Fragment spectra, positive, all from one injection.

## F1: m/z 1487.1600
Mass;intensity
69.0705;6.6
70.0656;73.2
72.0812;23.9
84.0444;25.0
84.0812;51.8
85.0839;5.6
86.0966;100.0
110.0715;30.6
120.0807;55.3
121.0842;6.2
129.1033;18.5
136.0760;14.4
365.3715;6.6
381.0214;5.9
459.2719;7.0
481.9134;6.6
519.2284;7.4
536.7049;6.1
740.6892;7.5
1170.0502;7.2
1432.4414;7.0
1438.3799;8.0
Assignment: Low-mass fragments fit 136.0760 C8H10NO+, 120.0807 C8H10N+, 110.0715 C5H8N3+, 86.0966 C5H12N+, 84.0812 C5H10N+, 84.0444 C4H6NO+, 72.0812 C4H10N+, 70.0656 C4H8N+, 69.0705 C5H9+. Often a marker: 120.0807 (phenylalanine immonium), 110.0715 (histidine immonium), 86.0966 (leucine or isoleucine immonium); isomers are possible. RT = 4.8 min

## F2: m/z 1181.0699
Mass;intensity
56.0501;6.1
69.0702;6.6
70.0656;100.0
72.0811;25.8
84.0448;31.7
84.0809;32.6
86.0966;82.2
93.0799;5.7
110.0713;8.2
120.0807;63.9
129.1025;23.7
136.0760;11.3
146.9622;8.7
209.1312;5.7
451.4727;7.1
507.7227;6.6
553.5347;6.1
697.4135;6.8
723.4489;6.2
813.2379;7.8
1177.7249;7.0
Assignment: Low-mass fragments fit 136.0760 C8H10NO+, 129.1025 C6H13N2O+, 120.0807 C8H10N+, 110.0713 C5H8N3+, 86.0966 C5H12N+, 84.0809 C5H10N+, 84.0448 C4H6NO+, 72.0811 C4H10N+, 70.0656 C4H8N+, 69.0702 C5H9+. Often a marker: 120.0807 (phenylalanine immonium), 86.0966 (leucine or isoleucine immonium), 84.0809 (lysine or pipecolate immonium); isomers are possible. RT = 4.8 min

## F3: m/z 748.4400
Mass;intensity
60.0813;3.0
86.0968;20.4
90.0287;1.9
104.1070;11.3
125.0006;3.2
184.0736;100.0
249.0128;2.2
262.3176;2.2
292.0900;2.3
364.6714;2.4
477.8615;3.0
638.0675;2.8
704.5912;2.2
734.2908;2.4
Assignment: Low-mass fragments fit 104.1070 C5H14NO+, 86.0968 C5H12N+. RT = 6.2 min

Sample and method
Species: Mus musculus
Mass spectrometer: Q Exactive
Preparation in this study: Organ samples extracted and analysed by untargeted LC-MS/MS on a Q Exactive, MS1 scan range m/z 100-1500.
Sex: female
Material: heart
Data set: ABX 3D Mouse Plates 22-28
